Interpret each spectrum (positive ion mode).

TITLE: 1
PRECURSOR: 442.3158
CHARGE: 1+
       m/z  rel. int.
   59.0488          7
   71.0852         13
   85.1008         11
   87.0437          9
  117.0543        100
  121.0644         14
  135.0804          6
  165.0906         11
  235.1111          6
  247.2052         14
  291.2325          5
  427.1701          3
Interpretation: Tentatively CCCCCCCCCc1ccc(OCCOCCOCCOCC(=O)OC)cc1 or a related isomer (C24H40O6, [M+NH4]+). Class: Phenol ethers. Observed at 1224 s.
Peak formulas, by exact mass: m/z 247.2052 C17H27O+ (C7H17NO5 lost); m/z 235.1111 C17H15O+; m/z 165.0906 C10H13O2+; m/z 135.0804 C9H11O+; m/z 121.0644 C8H9O+; m/z 117.0543 C5H9O3+; m/z 87.0437 C4H7O2+; m/z 85.1008 C6H13+; m/z 71.0852 C5H11+; m/z 59.0488 C3H7O+
Structure candidates for C24H40O6 [M+NH4]+, most likely first: CCCCCCCCCc1ccc(OCCOCCOCCOCC(=O)OC)cc1 0.43; CCCCCCC(C)(C)c1ccc(OCCOCCOCCOCC(=O)OC)cc1 (in silico) 0.04; not listed 0.53

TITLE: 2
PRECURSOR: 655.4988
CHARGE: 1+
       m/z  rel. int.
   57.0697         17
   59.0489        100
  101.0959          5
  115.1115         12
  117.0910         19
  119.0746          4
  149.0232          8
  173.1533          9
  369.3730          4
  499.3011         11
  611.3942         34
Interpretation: Ion C34H71O11+, likely [M+H]+ of C34H70O11; structure open. Class: Organooxygen compounds. Observed at 1207 s.
Peak formulas, by exact mass: m/z 369.3730 C24H49O2+; m/z 173.1533 C10H21O2+; m/z 149.0232 C8H5O3+; m/z 117.0910 C6H13O2+; m/z 115.1115 C7H15O+; m/z 101.0959 C6H13O+; m/z 59.0489 C3H7O+; m/z 57.0697 C4H9+
Structure candidates for C34H70O11 [M+H]+, most likely first: CCCCOC(C)COC(C)COC(C)COC(C)COC(C)COC(C)COC(C)COC(C)COC(C)COC(C)CO 0.26; CCCCOCC(C)OCC(C)OCC(C)OCC(C)OCC(C)OCC(C)OCC(C)OCC(C)OCC(C)OCC(C)O (in silico) 0.08; not listed 0.66

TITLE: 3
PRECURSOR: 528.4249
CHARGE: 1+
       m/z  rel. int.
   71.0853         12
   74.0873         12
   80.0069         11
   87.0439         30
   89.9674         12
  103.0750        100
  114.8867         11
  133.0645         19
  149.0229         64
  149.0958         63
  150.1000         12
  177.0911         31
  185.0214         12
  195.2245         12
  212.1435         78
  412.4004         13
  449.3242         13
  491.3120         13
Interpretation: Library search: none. No confident formula. By mass alone: 149.0958 C10H13O+, 103.0750 C5H11O2+, 87.0439 C4H7O2+, 71.0853 C5H11+. Observed at 1290 s.

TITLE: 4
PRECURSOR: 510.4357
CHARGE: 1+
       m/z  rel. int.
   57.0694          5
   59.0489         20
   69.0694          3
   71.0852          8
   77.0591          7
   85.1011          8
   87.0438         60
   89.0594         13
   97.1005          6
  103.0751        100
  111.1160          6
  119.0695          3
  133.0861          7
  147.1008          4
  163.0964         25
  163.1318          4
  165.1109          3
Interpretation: Ion C27H60NO7+, likely [M+NH4]+ of C27H56O7; structure open. Class: Organooxygen compounds. Observed at 1290 s.
Peak formulas, by exact mass: m/z 163.1318 C8H19O3+; m/z 163.0964 C7H15O4+; m/z 111.1160 C8H15+; m/z 103.0751 C5H11O2+; m/z 97.1005 C7H13+; m/z 87.0438 C4H7O2+; m/z 85.1011 C6H13+; m/z 77.0591 C3H9O2+; m/z 71.0852 C5H11+; m/z 59.0489 C3H7O+; m/z 57.0694 C4H9+

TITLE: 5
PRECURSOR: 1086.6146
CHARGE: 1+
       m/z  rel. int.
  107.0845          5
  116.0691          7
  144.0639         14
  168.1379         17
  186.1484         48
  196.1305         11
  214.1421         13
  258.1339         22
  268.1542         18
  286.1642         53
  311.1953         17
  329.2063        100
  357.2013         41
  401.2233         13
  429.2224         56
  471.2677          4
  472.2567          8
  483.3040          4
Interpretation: Ion C51H88N7O18+, likely [M+NH4]+ of C51H84N6O18; structure open. Observed at 1273 s.
Peak formulas, by exact mass: m/z 483.3040 C37H39+; m/z 471.2677 C35H35O+; m/z 401.2233 C14H33N4O9+; m/z 357.2013 C17H29N2O6+; m/z 329.2063 C16H29N2O5+; m/z 311.1953 C16H27N2O4+; m/z 286.1642 C14H24NO5+; m/z 268.1542 C14H22NO4+; m/z 196.1305 C7H14N7+; m/z 186.1484 C10H20NO2+; m/z 168.1379 C10H18NO+; m/z 107.0845 C8H11+

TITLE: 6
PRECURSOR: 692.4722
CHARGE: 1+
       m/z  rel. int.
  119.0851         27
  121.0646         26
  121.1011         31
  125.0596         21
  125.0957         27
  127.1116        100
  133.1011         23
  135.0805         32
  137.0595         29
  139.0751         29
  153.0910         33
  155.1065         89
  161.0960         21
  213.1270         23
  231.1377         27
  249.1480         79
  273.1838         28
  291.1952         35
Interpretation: Best ion formula, uncertain: C39H66NO9+. Observed at 1222 s.
Peak formulas, by exact mass: m/z 291.1952 C18H27O3+; m/z 273.1838 C18H25O2+; m/z 249.1480 C15H21O3+; m/z 231.1377 C15H19O2+; m/z 213.1270 C15H17O+; m/z 161.0960 C11H13O+; m/z 155.1065 C9H15O2+; m/z 153.0910 C9H13O2+; m/z 139.0751 C8H11O2+; m/z 137.0595 C8H9O2+; m/z 135.0805 C9H11O+; m/z 133.1011 C10H13+; m/z 127.1116 C8H15O+; m/z 125.0957 C8H13O+; m/z 125.0596 C7H9O2+; m/z 121.1011 C9H13+; m/z 121.0646 C8H9O+; m/z 119.0851 C9H11+

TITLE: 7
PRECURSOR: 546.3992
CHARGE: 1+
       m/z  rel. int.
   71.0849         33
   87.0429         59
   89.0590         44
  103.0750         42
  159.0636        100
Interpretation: Best ion formula, uncertain: C29H56NO8+. Observed at 1285 s.
Peak formulas, by exact mass: m/z 103.0750 C5H11O2+; m/z 87.0429 C4H7O2+; m/z 71.0849 C5H11+
Structure candidates for C29H52O8 [M+NH4]+, most likely first: CCCCCCCCCc1ccc(OCCOCCOCCOCCOCCOCCOCCO)cc1 0.16; not listed 0.84

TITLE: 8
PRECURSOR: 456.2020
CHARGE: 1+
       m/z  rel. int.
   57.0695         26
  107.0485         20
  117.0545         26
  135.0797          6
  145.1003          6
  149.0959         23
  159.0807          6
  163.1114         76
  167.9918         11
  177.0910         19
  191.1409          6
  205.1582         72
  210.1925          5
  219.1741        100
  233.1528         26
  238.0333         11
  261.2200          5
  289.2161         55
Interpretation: Best ion formula, uncertain: C26H34NO2S2+. Observed at 1241 s.
Peak formulas, by exact mass: m/z 289.2161 C19H29O2+ (C7H5NS2 lost); m/z 261.2200 C18H29O+ (C8H5NOS2 lost); m/z 233.1528 C15H21O2+; m/z 219.1741 C15H23O+; m/z 205.1582 C14H21O+; m/z 177.0910 C11H13O2+; m/z 163.1114 C11H15O+; m/z 159.0807 C11H11O+; m/z 149.0959 C10H13O+; m/z 145.1003 C11H13+; m/z 135.0797 C9H11O+; m/z 107.0485 C7H7O+; m/z 57.0695 C4H9+

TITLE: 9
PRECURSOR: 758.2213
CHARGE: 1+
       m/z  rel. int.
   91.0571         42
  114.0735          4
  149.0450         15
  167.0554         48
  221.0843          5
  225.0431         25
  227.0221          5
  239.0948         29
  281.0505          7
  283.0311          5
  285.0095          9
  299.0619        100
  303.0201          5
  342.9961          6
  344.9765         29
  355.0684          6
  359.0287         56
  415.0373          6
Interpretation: Reads as siloxane background ion. Observed at 1294 s.

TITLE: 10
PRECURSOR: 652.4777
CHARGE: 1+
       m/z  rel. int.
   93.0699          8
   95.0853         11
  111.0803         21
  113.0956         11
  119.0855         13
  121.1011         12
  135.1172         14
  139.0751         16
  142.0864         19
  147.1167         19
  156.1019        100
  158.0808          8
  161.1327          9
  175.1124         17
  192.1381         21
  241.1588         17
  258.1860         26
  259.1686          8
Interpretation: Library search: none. No confident formula. By mass alone: 161.1327 C12H17+, 158.0808 C7H12NO3+, 156.1019 C8H14NO2+, 147.1167 C11H15+, 142.0864 C7H12NO2+, 121.1011 C9H13+, 119.0855 C9H11+, 113.0956 C7H13O+, 111.0803 C7H11O+, 95.0853 C7H11+, 93.0699 C7H9+. Observed at 1265 s.

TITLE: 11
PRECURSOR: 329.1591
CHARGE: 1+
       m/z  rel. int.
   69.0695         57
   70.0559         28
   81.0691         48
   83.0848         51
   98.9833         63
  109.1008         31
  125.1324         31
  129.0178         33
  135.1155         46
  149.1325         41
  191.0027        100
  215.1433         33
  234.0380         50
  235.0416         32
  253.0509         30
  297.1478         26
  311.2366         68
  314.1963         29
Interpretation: Best ion formula, uncertain: C16H25O7+. This scan alone may not settle the call. Observed at 1201 s.

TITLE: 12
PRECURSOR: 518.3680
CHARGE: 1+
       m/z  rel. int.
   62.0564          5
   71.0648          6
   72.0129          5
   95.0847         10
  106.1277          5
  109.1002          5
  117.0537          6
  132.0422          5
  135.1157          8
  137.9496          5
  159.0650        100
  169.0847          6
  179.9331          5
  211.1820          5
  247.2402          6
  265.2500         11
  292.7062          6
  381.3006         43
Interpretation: Tentatively 2,3-diacetyloxypropyl 12-acetyloxyoctadecanoate, CCCCCCC(CCCCCCCCCCC(=O)OCC(COC(C)=O)OC(C)=O)OC(C)=O or a related isomer (C27H48O8, [M+NH4]+). Another ion of the same compound would help confirm this. Observed at 1286 s.
Peak formulas, by exact mass: m/z 169.0847 C9H13O3+; m/z 159.0650 C7H11O4+; m/z 135.1157 C10H15+; m/z 117.0537 C5H9O3+; m/z 109.1002 C8H13+; m/z 95.0847 C7H11+

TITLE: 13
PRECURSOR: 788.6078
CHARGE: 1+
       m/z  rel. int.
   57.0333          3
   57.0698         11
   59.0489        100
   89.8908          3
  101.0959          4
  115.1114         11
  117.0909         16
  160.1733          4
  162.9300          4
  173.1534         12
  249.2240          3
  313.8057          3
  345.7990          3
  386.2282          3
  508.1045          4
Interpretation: Ion C40H86NO13+, likely [M+NH4]+ of C40H82O13; structure open. Class: Organooxygen compounds. Observed at 1247 s.
Peak formulas, by exact mass: m/z 173.1534 C10H21O2+; m/z 117.0909 C6H13O2+; m/z 115.1114 C7H15O+; m/z 59.0489 C3H7O+; m/z 57.0698 C4H9+
Structure candidates for C40H82O13 [M+NH4]+, most likely first: CCCCOCC(C)OCC(C)OCC(C)OCC(C)OCC(C)OCC(C)OCC(C)OCC(C)OCC(C)OCC(C)OCC(C)OCC(C)O 0.40; CCCCOC(C)COC(C)COC(C)COC(C)COC(C)COC(C)COC(C)COC(C)COC(C)COC(C)COC(C)COC(C)CO 0.26; not listed 0.34

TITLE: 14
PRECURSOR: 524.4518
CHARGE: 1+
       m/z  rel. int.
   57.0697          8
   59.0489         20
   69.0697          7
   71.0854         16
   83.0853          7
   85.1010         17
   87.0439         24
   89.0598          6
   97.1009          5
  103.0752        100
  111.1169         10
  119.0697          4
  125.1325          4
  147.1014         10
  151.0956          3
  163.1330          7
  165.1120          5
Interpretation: Ion C28H62NO7+, likely [M+NH4]+ of C28H58O7; structure open. Class: Organooxygen compounds. Observed at 1307 s.
Peak formulas, by exact mass: m/z 165.1120 C7H17O4+; m/z 163.1330 C8H19O3+; m/z 147.1014 C7H15O3+; m/z 125.1325 C9H17+; m/z 119.0697 C5H11O3+; m/z 111.1169 C8H15+; m/z 103.0752 C5H11O2+; m/z 97.1009 C7H13+; m/z 87.0439 C4H7O2+; m/z 85.1010 C6H13+; m/z 83.0853 C6H11+; m/z 71.0854 C5H11+; m/z 69.0697 C5H9+; m/z 59.0489 C3H7O+; m/z 57.0697 C4H9+
Structure candidates for C28H58O7 [M+NH4]+, most likely first: CCCCCCCCCCCCCCCOCCOCCOCCOCCOCCOCCOC 0.49; not listed 0.51

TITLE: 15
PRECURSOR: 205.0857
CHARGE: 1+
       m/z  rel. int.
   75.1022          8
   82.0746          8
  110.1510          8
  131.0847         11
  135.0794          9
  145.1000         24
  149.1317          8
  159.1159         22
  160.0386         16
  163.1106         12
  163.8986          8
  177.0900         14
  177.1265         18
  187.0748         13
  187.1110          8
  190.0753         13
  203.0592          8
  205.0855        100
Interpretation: Best ion formula, uncertain: C12H13O3+. Observed at 1260 s.

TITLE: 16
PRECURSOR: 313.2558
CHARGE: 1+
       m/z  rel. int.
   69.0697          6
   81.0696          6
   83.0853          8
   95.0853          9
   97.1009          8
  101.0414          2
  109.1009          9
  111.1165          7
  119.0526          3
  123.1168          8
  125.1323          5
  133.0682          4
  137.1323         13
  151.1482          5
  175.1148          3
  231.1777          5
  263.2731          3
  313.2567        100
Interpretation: Best ion formula, uncertain: C19H37OS+. Observed at 1209 s.
Peak formulas, by exact mass: m/z 313.2567 C19H37OS+ precursor; m/z 263.2731 C19H35+ (H2OS lost); m/z 231.1777 C13H27OS+ (C6H10 lost); m/z 175.1148 C9H19OS+ (C10H18 lost); m/z 151.1482 C11H19+ (C8H18OS lost); m/z 137.1323 C10H17+ (C9H20OS lost); m/z 133.0682 C6H13OS+ (C13H24 lost); m/z 125.1323 C9H17+ (C10H20OS lost); m/z 123.1168 C9H15+ (C10H22OS lost); m/z 119.0526 C5H11OS+ (C14H26 lost); m/z 111.1165 C8H15+; m/z 109.1009 C8H13+; m/z 101.0414 C5H9S+; m/z 97.1009 C7H13+; m/z 95.0853 C7H11+; m/z 83.0853 C6H11+; m/z 81.0696 C6H9+; m/z 69.0697 C5H9+

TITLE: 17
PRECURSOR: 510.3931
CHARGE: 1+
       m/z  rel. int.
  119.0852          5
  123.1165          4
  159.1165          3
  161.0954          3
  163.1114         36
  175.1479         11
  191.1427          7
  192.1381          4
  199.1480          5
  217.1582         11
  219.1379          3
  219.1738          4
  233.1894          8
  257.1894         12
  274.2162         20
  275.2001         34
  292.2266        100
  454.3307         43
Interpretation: Ion C33H52NO3+, likely [M+H]+ of C33H51NO3; structure open. Observed at 1276 s.
Peak formulas, by exact mass: m/z 454.3307 C29H44NO3+ (C4H8 lost); m/z 292.2266 C18H30NO2+; m/z 275.2001 C18H27O2+; m/z 274.2162 C18H28NO+; m/z 257.1894 C18H25O+; m/z 233.1894 C16H25O+; m/z 217.1582 C15H21O+; m/z 199.1480 C15H19+; m/z 192.1381 C12H18NO+; m/z 191.1427 C13H19O+; m/z 175.1479 C13H19+; m/z 163.1114 C11H15O+; m/z 119.0852 C9H11+

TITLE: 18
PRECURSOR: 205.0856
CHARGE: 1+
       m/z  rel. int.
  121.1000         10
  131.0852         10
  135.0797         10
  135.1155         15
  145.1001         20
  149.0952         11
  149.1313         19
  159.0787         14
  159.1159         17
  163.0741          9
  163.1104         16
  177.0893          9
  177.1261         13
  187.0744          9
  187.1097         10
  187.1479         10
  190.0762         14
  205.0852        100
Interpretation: Composition C12H13O3+; not identified further. Observed at 1199 s.

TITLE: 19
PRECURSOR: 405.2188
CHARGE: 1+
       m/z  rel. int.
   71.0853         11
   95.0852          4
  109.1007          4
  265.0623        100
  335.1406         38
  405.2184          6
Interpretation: Ion C23H34O4P+, likely [M+H]+ of C23H33O4P; structure open. Class: Organic phosphoric acids and derivatives. Observed at 1260 s.
Peak formulas, by exact mass: m/z 405.2184 C23H34O4P+ precursor; m/z 335.1406 C18H24O4P+ (C5H10 lost); m/z 265.0623 C13H14O4P+ (C10H20 lost); m/z 71.0853 C5H11+
Structure candidates for C23H33O4P [M+H]+, most likely first: CCC(C)(C)c1ccc(OP(=O)(OC)Oc2ccc(C(C)(C)CC)cc2)cc1 (in silico) 0.17; not listed 0.83

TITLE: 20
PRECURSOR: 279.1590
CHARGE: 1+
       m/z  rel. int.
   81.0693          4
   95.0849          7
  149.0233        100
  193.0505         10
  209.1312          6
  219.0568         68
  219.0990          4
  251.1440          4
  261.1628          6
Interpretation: Ion C16H23O4+, likely [M+H]+ of C16H22O4; structure open. Class: Benzene and substituted derivatives. Observed at 1248 s.
Peak formulas, by exact mass: m/z 149.0233 C8H5O3+ (C8H18O lost); m/z 95.0849 C7H11+ (C9H12O4 lost); m/z 81.0693 C6H9+ (C10H14O4 lost)
Structure candidates for C16H22O4 [M+H]+, most likely first: Dibutyl phthalate, CCCCOC(=O)c1ccccc1C(=O)OCCCC 0.07; Diisobutyl phthalate, CC(C)COC(=O)c1ccccc1C(=O)OCC(C)C 0.06; Octyl hydrogen phthalate, CCCCCCCCOC(=O)c1ccccc1C(=O)O 0.04; not listed 0.83

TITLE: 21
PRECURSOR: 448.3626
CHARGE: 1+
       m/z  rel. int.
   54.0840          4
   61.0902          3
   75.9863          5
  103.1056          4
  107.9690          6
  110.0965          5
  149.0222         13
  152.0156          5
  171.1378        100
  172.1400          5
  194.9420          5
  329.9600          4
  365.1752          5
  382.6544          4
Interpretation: Best ion formula, uncertain: C24H50NO6+. Observed at 1251 s.
Peak formulas, by exact mass: m/z 171.1378 C10H19O2+; m/z 110.0965 C7H12N+

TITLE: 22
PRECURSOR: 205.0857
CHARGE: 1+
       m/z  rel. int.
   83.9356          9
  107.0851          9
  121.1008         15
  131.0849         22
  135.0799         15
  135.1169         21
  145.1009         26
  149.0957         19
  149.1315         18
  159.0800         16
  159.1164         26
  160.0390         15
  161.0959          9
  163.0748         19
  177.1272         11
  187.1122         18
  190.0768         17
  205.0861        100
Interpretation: Composition C12H13O3+; not identified further. Observed at 1234 s.

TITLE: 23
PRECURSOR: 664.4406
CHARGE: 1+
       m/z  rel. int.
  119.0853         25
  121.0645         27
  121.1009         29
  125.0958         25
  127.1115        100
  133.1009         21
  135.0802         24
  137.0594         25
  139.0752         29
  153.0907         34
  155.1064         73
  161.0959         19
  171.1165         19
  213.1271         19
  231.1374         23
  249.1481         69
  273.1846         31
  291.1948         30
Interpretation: Ion C37H62NO9+, likely [M+NH4]+ of C37H58O9; structure open. Observed at 1221 s.
Peak formulas, by exact mass: m/z 291.1948 C18H27O3+; m/z 273.1846 C18H25O2+; m/z 249.1481 C15H21O3+; m/z 231.1374 C15H19O2+; m/z 213.1271 C15H17O+; m/z 171.1165 C13H15+; m/z 161.0959 C11H13O+; m/z 155.1064 C9H15O2+; m/z 153.0907 C9H13O2+; m/z 139.0752 C8H11O2+; m/z 137.0594 C8H9O2+; m/z 135.0802 C9H11O+; m/z 133.1009 C10H13+; m/z 127.1115 C8H15O+; m/z 125.0958 C8H13O+; m/z 121.1009 C9H13+; m/z 121.0645 C8H9O+; m/z 119.0853 C9H11+

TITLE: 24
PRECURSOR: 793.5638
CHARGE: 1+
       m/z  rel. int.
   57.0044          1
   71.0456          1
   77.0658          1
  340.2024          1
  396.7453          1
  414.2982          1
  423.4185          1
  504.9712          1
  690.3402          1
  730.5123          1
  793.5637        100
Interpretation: Best ion formula, uncertain: C40H82NaO13+. Another ion of the same compound would help confirm this. Observed at 1249 s.

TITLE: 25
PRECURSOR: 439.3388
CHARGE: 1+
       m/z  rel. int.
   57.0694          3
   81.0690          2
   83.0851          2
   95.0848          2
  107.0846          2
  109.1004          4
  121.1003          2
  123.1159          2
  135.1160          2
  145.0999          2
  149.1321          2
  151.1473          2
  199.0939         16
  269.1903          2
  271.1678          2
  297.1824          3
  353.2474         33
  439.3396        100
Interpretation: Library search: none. No confident formula. By mass alone: 149.1321 C11H17+, 83.0851 C6H11+, 57.0694 C4H9+. Observed at 1264 s.

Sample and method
Source given for the study: environmental samples
Mass spectrometer: Q Exactive
Preparation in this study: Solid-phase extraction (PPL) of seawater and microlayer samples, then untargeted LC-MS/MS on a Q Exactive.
Sample: extract: solid-phase extraction (PPL); setting: seaspray mesocosm; material: filter
Study: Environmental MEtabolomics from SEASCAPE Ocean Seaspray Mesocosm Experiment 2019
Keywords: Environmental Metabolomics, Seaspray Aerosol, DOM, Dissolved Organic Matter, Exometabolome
